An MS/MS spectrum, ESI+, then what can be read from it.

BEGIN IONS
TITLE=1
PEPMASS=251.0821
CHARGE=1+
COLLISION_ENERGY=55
58.0660 13 C3H8N+
58.8872 6
59.0500 100 C3H7O+
81.0704 13 C6H9+
91.0549 11 C7H7+
98.9843 9
END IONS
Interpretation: [M+Na]+ of C10H16N2O2S; a weak lead is cyclo(methionylpropyl), CSCCC1NC(=O)C2CCCN2C1=O or something close to it. This ion alone may not settle the call. (p = 0.54). RT = 195 s

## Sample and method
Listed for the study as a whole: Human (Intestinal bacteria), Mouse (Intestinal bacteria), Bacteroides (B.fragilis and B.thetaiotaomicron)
MS platform: Thermo Q-Exactive HF
Study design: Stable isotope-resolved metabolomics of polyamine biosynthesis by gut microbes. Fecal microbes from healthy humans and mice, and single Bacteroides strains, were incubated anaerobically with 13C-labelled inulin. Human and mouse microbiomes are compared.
Treatment: 13C-labelled inulin tracer
Method: Fmoc-derivatization-LC-HRMS
Time: 24 h
Material: culture medium supernatant
Study: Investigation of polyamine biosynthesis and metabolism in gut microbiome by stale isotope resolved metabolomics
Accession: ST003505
